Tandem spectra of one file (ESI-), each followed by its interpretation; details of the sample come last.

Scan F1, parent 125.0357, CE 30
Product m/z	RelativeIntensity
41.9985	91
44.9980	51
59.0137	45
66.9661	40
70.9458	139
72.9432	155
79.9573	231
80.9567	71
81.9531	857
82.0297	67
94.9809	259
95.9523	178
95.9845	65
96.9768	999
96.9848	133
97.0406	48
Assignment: Ion formula probably C5H5N2O2-. The spectrum may be mixed. Retention 1.5 min.

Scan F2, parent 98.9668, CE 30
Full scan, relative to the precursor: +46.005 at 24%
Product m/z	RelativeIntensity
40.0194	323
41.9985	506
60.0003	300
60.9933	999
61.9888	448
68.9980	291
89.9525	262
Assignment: Ion formula probably CH2ClO3-. The selected precursor is its M+2 isotope peak. Retention 1.5 min.

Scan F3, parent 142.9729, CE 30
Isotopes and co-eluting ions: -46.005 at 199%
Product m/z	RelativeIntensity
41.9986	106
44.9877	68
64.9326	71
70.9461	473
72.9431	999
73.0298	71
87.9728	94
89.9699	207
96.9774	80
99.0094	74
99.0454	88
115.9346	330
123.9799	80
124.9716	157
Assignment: Reads as inorganic or metal-containing ion. (p = 0.80). Retention 1.5 min.

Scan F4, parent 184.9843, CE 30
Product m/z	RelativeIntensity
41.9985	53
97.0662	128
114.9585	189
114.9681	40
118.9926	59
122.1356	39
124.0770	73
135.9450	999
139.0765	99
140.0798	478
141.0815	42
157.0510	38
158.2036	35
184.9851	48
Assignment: No formula scored well. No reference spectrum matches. Retention 1.5 min.

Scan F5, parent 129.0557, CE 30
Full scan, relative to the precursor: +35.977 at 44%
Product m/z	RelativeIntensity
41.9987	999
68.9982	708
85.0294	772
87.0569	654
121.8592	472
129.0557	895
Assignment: Composition C6H9O3-; not identified further. Retention 1.5 min.

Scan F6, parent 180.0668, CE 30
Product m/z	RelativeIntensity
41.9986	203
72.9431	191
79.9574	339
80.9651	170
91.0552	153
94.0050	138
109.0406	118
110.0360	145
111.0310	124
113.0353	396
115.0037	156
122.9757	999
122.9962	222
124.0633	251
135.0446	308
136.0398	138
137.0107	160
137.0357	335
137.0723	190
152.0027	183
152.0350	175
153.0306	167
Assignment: Mass differences fit CH3NO to 135.0446. Low-mass fragments fit 152.0350 C7H6NO3-, 113.0353 C4H5N2O2-, 110.0360 C4H4N3O-, 109.0406 C5H5N2O-, 91.0552 C7H7-. No formula scored well. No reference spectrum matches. The spectrum may be mixed. Retention 1.5 min.

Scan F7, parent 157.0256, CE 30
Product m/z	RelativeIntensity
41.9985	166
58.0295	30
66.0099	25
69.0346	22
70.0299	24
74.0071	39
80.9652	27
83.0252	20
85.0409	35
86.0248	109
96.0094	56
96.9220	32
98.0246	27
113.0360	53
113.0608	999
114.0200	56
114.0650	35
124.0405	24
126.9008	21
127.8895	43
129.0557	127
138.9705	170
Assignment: Low-mass fragments fit 114.0200 C4H4NO3-, 113.0360 C4H5N2O2-, 96.0094 C4H2NO2-, 86.0248 C3H4NO2-. No formula scored well. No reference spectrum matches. The spectrum may be mixed. Retention 1.5 min.

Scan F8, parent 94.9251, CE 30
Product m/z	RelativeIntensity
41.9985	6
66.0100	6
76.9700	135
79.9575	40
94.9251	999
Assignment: Reads as inorganic or metal-containing ion. (p = 0.80). Retention 1.5 min.

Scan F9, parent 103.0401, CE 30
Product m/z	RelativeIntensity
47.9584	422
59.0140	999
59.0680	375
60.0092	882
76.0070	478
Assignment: Composition C4H7O3-; not identified further. Some main peaks are unassigned, so the spectrum may be mixed. Retention 1.5 min.

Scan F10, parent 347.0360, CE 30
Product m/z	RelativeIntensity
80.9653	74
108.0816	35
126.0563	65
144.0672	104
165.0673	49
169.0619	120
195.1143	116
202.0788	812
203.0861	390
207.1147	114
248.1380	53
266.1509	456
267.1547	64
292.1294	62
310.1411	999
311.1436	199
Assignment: Low-mass fragments fit 126.0563 C6H8NO2-. No formula scored well. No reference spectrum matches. Retention 1.5 min.

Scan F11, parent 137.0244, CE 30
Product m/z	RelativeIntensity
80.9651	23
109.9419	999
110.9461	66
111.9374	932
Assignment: C7H5O3-; most likely C7H6O3 as [M-H]-. No structure assigned. Some main peaks are unassigned, so the spectrum may be mixed. Retention 1.5 min.

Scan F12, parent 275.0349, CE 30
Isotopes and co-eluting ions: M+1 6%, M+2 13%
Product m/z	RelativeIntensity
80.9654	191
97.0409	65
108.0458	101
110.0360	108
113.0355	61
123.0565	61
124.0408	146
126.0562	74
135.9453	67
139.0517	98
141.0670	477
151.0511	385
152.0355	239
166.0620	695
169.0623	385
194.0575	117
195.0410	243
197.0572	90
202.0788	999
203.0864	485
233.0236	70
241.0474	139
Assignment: Mass differences fit H2S to 241.0474. Low-mass fragments fit 169.0623 C7H9N2O3-, 141.0670 C6H9N2O2-, 139.0517 C6H7N2O2-, 126.0562 C6H8NO2-, 124.0408 C6H6NO2-, 123.0565 C6H7N2O-, 113.0355 C4H5N2O2-, 110.0360 C4H4N3O-, 108.0458 C6H6NO-, 97.0409 C4H5N2O-. No formula scored well. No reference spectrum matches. Retention 1.5 min.

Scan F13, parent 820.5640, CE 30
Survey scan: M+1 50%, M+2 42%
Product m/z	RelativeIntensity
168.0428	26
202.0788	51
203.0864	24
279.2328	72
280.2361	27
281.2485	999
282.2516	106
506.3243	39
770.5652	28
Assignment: Ion formula probably C44H84ClNO8P-. (p = 0.51). Retention 1.5 min.
Peaks: 281.2485 = C18H33O2-; 279.2328 = C18H31O2-

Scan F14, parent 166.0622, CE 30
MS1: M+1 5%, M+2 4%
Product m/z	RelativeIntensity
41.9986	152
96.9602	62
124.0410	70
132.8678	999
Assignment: Composition C7H8N3O2-; not identified further. A better scan would help confirm this. Some main peaks are unassigned, so the spectrum may be mixed. Retention 1.5 min.

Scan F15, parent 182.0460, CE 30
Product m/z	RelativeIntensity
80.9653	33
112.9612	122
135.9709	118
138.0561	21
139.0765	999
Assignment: Ion formula probably C8H8NO4-. Some main peaks are unassigned, so the spectrum may be mixed. Retention 1.5 min.

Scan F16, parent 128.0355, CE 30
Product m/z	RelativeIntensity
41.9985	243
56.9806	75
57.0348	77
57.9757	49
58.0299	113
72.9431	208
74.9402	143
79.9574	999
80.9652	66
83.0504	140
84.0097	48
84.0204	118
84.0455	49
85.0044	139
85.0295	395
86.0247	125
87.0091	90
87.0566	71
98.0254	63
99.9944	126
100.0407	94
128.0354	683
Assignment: Ion formula probably C5H6NO3-. The spectrum may be mixed. Retention 1.5 min.

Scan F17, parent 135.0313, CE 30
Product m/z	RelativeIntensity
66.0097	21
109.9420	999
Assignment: Ion formula probably C5H3N4O-. Some main peaks are unassigned, so the spectrum may be mixed. Retention 1.5 min.

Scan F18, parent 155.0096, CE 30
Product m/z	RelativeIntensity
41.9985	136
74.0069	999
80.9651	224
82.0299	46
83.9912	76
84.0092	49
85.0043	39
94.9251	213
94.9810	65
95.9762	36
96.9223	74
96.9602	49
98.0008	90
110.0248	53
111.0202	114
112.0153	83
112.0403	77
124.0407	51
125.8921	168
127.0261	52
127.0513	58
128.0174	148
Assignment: C5H3N2O4-; most likely C5H4N2O4 as [M-H]-. No structure assigned. Some main peaks are unassigned, so the spectrum may be mixed. Retention 1.5 min.

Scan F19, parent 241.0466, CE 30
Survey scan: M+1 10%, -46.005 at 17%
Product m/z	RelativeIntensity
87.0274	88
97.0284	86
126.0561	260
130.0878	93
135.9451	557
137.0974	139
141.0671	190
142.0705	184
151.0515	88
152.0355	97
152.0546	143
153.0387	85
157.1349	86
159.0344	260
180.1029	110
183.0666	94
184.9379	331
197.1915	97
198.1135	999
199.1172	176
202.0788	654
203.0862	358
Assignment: Composition C9H9N2O6-; not identified further. A better scan would help confirm this. Some main peaks are unassigned, so the spectrum may be mixed. Retention 1.5 min.

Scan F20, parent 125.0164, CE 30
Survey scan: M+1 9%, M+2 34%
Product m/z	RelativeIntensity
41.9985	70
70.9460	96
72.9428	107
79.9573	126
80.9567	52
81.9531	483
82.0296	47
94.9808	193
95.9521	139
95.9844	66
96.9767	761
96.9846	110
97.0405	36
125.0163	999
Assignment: Reads as inorganic or metal-containing ion. (p = 0.80). Retention 1.5 min.

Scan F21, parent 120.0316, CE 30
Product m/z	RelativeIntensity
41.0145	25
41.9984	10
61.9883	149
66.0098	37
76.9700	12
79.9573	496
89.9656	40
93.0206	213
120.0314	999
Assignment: Ion formula probably C4H2N5-. The spectrum may be mixed. Retention 1.5 min.

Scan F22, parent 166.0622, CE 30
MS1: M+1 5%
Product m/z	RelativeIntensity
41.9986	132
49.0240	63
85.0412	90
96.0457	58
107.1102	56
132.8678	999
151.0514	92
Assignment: Composition C7H8N3O2-; not identified further. A better scan would help confirm this. Some main peaks are unassigned, so the spectrum may be mixed. Retention 1.5 min.

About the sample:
Mass spectrometer: Thermo Orbitrap Exploris 120
Preparation in this study: Cells scraped in cold 80% methanol, sonicated, dried under nitrogen, reconstituted; HILIC (BEH Amide) negative-mode Orbitrap Exploris 120, m/z 70-1050, MS2 HCD; pooled QC injected every 10 runs.
Run type: pooled QC
This injection: chromatography: HILIC; ACQUITY UPLC BEH Amide (150 x 2.1 mm, 1.7 μm); material: Tumor cells
Dataset: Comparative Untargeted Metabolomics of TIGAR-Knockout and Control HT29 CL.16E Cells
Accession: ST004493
